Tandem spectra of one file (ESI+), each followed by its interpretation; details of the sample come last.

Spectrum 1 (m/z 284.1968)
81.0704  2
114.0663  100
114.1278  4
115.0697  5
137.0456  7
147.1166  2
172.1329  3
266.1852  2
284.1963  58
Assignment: Candidate ion formulas, none certain: C14H26N3O3+ 0.84. If right, neutral C14H25N3O3, [M+H]+. Under C14H26N3O3+: main product ions: 114.1278 C7H16N+, 114.0663 C4H8N3O+. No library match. tR 3.5 min.

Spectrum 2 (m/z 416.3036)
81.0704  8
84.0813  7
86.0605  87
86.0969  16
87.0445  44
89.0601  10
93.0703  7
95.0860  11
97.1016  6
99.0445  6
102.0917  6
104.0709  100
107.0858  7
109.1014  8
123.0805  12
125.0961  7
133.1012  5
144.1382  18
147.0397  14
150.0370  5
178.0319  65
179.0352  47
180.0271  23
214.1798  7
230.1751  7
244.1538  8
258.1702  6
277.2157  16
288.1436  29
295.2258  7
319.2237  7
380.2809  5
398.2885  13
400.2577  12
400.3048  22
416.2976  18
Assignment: Low-mass fragments fit 133.1012 C10H13+, 109.1014 C8H13+, 107.0858 C8H11+, 104.0709 C4H10NO2+, 102.0917 C5H12NO+, 99.0445 C5H7O2+, 97.1016 C7H13+, 95.0860 C7H11+, 93.0703 C7H9+, 89.0601 C4H9O2+, 87.0445 C4H7O2+, 86.0969 C5H12N+, 86.0605 C4H8NO+, 84.0813 C5H10N+, 81.0704 C6H9+. Possible markers: 86.0969 (leucine or isoleucine immonium). No confident formula. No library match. tR 3.5 min.

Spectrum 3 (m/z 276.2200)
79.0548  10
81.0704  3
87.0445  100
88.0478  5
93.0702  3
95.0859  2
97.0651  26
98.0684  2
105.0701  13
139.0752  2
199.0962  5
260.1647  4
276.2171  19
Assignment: No confident formula. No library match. tR 3.5 min.

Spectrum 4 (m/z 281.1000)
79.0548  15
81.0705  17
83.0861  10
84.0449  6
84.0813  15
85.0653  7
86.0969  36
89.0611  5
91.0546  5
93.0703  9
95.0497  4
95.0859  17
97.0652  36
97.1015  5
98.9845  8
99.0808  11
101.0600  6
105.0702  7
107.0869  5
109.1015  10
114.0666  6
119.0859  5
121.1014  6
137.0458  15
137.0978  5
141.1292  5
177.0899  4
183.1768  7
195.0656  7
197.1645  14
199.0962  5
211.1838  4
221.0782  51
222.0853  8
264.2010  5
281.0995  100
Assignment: Low-mass fragments fit 121.1014 C9H13+, 119.0859 C9H11+, 109.1015 C8H13+, 105.0702 C8H9+, 101.0600 C5H9O2+, 99.0808 C6H11O+, 97.1015 C7H13+, 97.0652 C6H9O+, 95.0859 C7H11+, 95.0497 C6H7O+, 93.0703 C7H9+, 91.0546 C7H7+, 86.0969 C5H12N+, 85.0653 C5H9O+, 84.0813 C5H10N+, 84.0449 C4H6NO+, 83.0861 C6H11+, 81.0705 C6H9+, 79.0548 C6H7+. Possible markers: 86.0969 (leucine or isoleucine immonium), 84.0813 (lysine or pipecolate immonium). No confident formula. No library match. tR 3.5 min.

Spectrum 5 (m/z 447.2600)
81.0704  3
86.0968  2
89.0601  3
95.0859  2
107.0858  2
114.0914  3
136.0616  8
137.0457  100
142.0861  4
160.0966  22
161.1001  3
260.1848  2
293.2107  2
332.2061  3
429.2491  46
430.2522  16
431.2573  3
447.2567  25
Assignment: Losses from the precursor: H2O to 429.2491. Candidate ion formulas, none certain: C23H35N4O5+ 0.52. If right, neutral C23H34N4O5, [M+H]+. Under C23H35N4O5+: fragments: 429.2491 C23H33N4O4+, 160.0966 C7H14NO3+, 142.0861 C7H12NO2+, 137.0457 C5H5N4O+. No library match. tR 3.5 min.

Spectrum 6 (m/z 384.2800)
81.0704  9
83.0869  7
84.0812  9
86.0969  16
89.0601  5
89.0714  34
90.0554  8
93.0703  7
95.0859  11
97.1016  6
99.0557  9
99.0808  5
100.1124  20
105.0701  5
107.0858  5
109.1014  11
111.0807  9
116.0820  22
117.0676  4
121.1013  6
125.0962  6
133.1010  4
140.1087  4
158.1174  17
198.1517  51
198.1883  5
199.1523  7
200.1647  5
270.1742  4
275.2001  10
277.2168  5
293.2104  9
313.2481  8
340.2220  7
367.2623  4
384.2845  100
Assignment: Low-mass fragments fit 133.1010 C10H13+, 121.1013 C9H13+, 111.0807 C7H11O+, 109.1014 C8H13+, 107.0858 C8H11+, 105.0701 C8H9+, 100.1124 C6H14N+, 99.0808 C6H11O+, 99.0557 C4H7N2O+, 97.1016 C7H13+, 95.0859 C7H11+, 93.0703 C7H9+, 90.0554 C3H8NO2+, 89.0714 C3H9N2O+, 89.0601 C4H9O2+, 86.0969 C5H12N+, 84.0812 C5H10N+, 81.0704 C6H9+. Possible markers: 86.0969 (leucine or isoleucine immonium), 84.0812 (lysine or pipecolate immonium). No confident formula. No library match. tR 3.5 min.

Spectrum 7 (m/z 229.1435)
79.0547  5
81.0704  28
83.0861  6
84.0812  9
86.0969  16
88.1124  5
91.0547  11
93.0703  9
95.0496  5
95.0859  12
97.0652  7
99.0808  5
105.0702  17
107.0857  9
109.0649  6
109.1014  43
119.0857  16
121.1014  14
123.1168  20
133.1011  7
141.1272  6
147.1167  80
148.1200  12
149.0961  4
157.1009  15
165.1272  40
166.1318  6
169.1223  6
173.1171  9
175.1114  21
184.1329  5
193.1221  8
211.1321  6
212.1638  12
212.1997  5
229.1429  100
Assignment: Losses from the precursor: 2 H2O to 193.1221, 3 H2O to 175.1114, CH2O2 + H2O to 165.1272. Low-mass fragments fit 123.1168 C9H15+, 121.1014 C9H13+, 109.1014 C8H13+, 107.0857 C8H11+, 99.0808 C6H11O+, 97.0652 C6H9O+, 95.0859 C7H11+, 95.0496 C6H7O+, 93.0703 C7H9+, 88.1124 C5H14N+, 86.0969 C5H12N+, 84.0812 C5H10N+, 83.0861 C6H11+, 81.0704 C6H9+, 79.0547 C6H7+. Possible markers: 86.0969 (leucine or isoleucine immonium). No confident formula. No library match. tR 3.5 min.

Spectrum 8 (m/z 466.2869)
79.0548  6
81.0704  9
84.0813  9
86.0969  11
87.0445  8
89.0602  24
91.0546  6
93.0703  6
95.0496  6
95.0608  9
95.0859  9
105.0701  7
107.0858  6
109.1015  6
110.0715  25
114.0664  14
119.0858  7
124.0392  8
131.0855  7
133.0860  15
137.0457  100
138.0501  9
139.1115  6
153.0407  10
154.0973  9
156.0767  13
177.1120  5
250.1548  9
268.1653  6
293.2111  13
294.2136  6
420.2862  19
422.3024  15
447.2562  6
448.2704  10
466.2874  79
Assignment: Low-mass fragments fit 156.0767 C6H10N3O2+, 154.0973 C7H12N3O+, 131.0855 C10H11+, 119.0858 C9H11+, 109.1015 C8H13+, 107.0858 C8H11+, 105.0701 C8H9+, 95.0859 C7H11+, 95.0608 C5H7N2+, 95.0496 C6H7O+, 93.0703 C7H9+, 91.0546 C7H7+, 89.0602 C4H9O2+, 87.0445 C4H7O2+, 86.0969 C5H12N+, 84.0813 C5H10N+, 81.0704 C6H9+, 79.0548 C6H7+. Possible markers: 89.0602 (polyethylene glycol unit). No confident formula. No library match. tR 3.5 min.

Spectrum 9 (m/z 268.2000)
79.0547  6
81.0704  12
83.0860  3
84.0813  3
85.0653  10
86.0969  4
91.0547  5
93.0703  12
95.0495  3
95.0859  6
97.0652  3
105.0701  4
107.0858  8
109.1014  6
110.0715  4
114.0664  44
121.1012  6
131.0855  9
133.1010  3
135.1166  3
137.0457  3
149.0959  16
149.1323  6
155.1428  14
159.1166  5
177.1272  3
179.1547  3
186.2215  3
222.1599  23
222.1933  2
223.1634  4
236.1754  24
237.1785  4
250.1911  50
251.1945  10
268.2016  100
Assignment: Losses from the precursor: H2O to 250.1911, CH4O to 236.1754, C2H6O to 222.1599. Candidate ion formulas, none certain: C14H26N3O2+ 0.81. If right, neutral C14H25N3O2, [M+H]+. Under C14H26N3O2+: fragment formulas: 250.1911 C14H24N3O+, 236.1754 C13H22N3O+, 222.1599 C12H20N3O+, 179.1547 C11H19N2+, 177.1272 C12H17O+, 159.1166 C12H15+, 155.1428 C10H19O+, 149.1323 C11H17+, 149.0959 C10H13O+, 135.1166 C10H15+, 133.1010 C10H13+, 131.0855 C10H11+, 121.1012 C9H13+, 114.0664 C4H8N3O+, 110.0715 C5H8N3+, 109.1014 C8H13+, 107.0858 C8H11+, 105.0701 C8H9+, 97.0652 C6H9O+, 95.0859 C7H11+, 95.0495 C6H7O+, 93.0703 C7H9+, 91.0547 C7H7+, 86.0969 C5H12N+, 85.0653 C5H9O+, 84.0813 C5H10N+, 83.0860 C6H11+, 81.0704 C6H9+, 79.0547 C6H7+. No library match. tR 3.5 min.

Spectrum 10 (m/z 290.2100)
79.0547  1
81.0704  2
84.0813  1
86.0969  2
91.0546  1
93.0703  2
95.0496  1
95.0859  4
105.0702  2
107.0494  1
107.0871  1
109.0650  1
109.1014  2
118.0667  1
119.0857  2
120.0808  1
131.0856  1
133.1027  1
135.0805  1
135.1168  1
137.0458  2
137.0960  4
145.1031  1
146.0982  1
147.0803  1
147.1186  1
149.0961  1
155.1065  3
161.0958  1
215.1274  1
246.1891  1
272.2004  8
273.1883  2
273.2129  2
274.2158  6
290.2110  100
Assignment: Best ion formula, uncertain: C18H28NO2+. (p = 0.70). tR 3.5 min.
Peak assignments: 290.2110 C18H28NO2+ (precursor); 272.2004 C18H26NO+ loss of H2O; 161.0958 C11H13O+; 155.1065 C9H15O2+; 149.0961 C10H13O+; 147.0803 C10H11O+; 137.0960 C9H13O+; 135.1168 C10H15+; 135.0805 C9H11O+; 131.0856 C10H11+; 120.0808 C8H10N+; 119.0857 C9H11+; 109.1014 C8H13+; 109.0650 C7H9O+; 107.0494 C7H7O+; 105.0702 C8H9+; 95.0859 C7H11+; 95.0496 C6H7O+; 93.0703 C7H9+; 91.0546 C7H7+; 86.0969 C5H12N+; 84.0813 C5H10N+; 81.0704 C6H9+; 79.0547 C6H7+

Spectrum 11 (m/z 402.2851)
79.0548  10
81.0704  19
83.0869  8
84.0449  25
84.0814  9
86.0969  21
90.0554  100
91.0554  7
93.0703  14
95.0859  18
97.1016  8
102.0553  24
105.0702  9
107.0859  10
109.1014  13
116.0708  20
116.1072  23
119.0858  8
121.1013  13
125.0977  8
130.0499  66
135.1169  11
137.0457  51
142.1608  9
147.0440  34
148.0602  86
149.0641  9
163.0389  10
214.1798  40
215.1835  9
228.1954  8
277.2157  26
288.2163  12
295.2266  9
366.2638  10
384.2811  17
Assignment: Ion C21H40NO6+, likely [M+H]+ of C21H39NO6; structure open. (p = 0.83). tR 3.5 min.
Peak assignments: 366.2638 C21H36NO4+ loss of 2 H2O; 295.2266 C18H31O3+; 288.2163 C15H30NO4+; 277.2157 C18H29O2+; 228.1954 C13H26NO2+; 214.1798 C12H24NO2+; 163.0389 C9H7O3+; 148.0602 C5H10NO4+; 147.0440 C9H7O2+; 135.1169 C10H15+; 130.0499 C5H8NO3+; 121.1013 C9H13+; 119.0858 C9H11+; 116.1072 C6H14NO+; 116.0708 C5H10NO2+; 109.1014 C8H13+; 107.0859 C8H11+; 105.0702 C8H9+; 102.0553 C4H8NO2+; 97.1016 C7H13+; 95.0859 C7H11+; 93.0703 C7H9+; 90.0554 C3H8NO2+; 86.0969 C5H12N+; 84.0814 C5H10N+; 84.0449 C4H6NO+; 81.0704 C6H9+; 79.0548 C6H7+
Candidates for C21H39NO6 [M+H]+, with the chance of each: CCCCCCCC(O)CCCCCCCC(=O)NC(CCC(=O)O)C(=O)O (in silico) 10%; 2-(16-hydroxyhexadecanoylamino)pentanedioic acid, O=C(O)CCC(NC(=O)CCCCCCCCCCCCCCCO)C(=O)O 9%; 3-hydroxyhexadecanoyl glutamic acid, CCCCCCCCCCCCCC(O)CC(=O)NC(CCC(=O)O)C(=O)O (in silico) 4%; something else 77%

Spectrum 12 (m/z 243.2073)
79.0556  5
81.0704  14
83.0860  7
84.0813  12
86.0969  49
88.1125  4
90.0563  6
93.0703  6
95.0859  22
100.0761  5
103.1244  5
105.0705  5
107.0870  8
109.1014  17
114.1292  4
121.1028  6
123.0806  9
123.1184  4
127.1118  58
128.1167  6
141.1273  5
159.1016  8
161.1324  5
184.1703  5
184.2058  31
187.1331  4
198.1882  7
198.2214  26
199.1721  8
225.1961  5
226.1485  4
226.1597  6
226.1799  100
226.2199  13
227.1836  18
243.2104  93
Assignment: Candidate ion formulas, none certain: C13H27N2O2+ 0.75. If right, neutral C13H26N2O2, [M+H]+. Under C13H27N2O2+: peaks explained: 226.1799 C13H24NO2+, 225.1961 C13H25N2O+, 184.2058 C12H26N+, 184.1703 C11H22NO+, 161.1324 C12H17+, 141.1273 C9H17O+, 127.1118 C8H15O+, 123.0806 C8H11O+, 109.1014 C8H13+, 105.0705 C8H9+, 100.0761 C5H10NO+, 95.0859 C7H11+, 93.0703 C7H9+, 88.1125 C5H14N+, 86.0969 C5H12N+, 84.0813 C5H10N+, 83.0860 C6H11+, 81.0704 C6H9+. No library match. tR 3.5 min.

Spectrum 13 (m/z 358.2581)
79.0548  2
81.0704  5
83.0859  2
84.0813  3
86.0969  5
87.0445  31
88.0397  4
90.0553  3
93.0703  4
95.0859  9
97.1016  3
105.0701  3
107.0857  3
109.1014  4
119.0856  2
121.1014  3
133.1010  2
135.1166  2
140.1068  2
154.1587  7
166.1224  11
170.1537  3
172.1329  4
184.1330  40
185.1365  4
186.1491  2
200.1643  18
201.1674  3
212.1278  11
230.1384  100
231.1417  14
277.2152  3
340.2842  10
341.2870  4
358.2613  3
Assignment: Best ion formula, uncertain: C19H36NO5+. (p = 0.81). tR 3.5 min.
Peak assignments: 358.2613 C19H36NO5+ (precursor); 230.1384 C11H20NO4+; 212.1278 C11H18NO3+; 200.1643 C11H22NO2+; 184.1330 C10H18NO2+; 166.1224 C10H16NO+; 154.1587 C10H20N+; 109.1014 C8H13+; 95.0859 C7H11+; 87.0445 C4H7O2+; 86.0969 C5H12N+; 81.0704 C6H9+

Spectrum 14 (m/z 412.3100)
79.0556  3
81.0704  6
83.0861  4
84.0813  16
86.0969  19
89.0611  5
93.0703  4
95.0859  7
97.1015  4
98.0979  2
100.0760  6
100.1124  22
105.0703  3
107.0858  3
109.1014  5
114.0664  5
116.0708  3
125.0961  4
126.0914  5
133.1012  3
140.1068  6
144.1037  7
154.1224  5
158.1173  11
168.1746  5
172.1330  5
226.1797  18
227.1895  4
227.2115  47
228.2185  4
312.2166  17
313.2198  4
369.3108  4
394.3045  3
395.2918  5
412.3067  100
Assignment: Low-mass fragments fit 168.1746 C11H22N+, 133.1012 C10H13+, 116.0708 C5H10NO2+, 109.1014 C8H13+, 107.0858 C8H11+, 105.0703 C8H9+, 100.1124 C6H14N+, 100.0760 C5H10NO+, 97.1015 C7H13+, 95.0859 C7H11+, 93.0703 C7H9+, 86.0969 C5H12N+, 84.0813 C5H10N+, 83.0861 C6H11+, 81.0704 C6H9+. Possible markers: 86.0969 (leucine or isoleucine immonium), 84.0813 (lysine or pipecolate immonium). No confident formula. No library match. tR 3.5 min.

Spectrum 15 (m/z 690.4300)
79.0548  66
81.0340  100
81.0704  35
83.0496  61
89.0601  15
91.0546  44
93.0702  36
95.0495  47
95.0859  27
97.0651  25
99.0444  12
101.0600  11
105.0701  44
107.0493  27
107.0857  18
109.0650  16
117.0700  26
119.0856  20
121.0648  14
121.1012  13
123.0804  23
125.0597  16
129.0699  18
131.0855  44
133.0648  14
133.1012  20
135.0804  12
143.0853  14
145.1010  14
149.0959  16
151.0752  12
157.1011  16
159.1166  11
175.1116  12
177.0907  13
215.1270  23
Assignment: Low-mass fragments fit 159.1166 C12H15+, 157.1011 C12H13+, 145.1010 C11H13+, 143.0853 C11H11+, 133.1012 C10H13+, 131.0855 C10H11+, 129.0699 C10H9+, 121.1012 C9H13+, 119.0856 C9H11+, 117.0700 C9H9+, 107.0857 C8H11+, 107.0493 C7H7O+, 105.0701 C8H9+, 101.0600 C5H9O2+, 99.0444 C5H7O2+, 97.0651 C6H9O+, 95.0859 C7H11+, 95.0495 C6H7O+, 93.0702 C7H9+, 91.0546 C7H7+, 89.0601 C4H9O2+, 83.0496 C5H7O+, 81.0704 C6H9+, 81.0340 C5H5O+, 79.0548 C6H7+. Possible markers: 91.0546 (benzyl or tropylium). Candidate ion formulas, none certain: C35H65NO10P+ 0.10. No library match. tR 3.5 min.

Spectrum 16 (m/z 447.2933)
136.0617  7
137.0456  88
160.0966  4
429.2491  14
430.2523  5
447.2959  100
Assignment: Tentatively PPG (7), CC(O)COC(C)COC(C)COC(C)COC(C)COC(C)COC(C)CO or a related isomer (C21H44O8, [M+Na]+). This ion alone may not settle the call. (p = 0.52). tR 3.5 min.
Peak assignments: 447.2959 C21H44NaO8+ (precursor); 137.0456 C4H9O5+

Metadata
Organism: Homo sapiens
Acquired on: Q Exactive
Preparation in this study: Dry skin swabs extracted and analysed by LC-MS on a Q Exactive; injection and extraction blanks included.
Material: skin swab, left hip (dry swab)
Clinical group: post rupture
Time: 16 days since placement
Project: Swabs from Forensics Body Decomposition Project
Tags: Corpse, Swab, Decomposition
Repository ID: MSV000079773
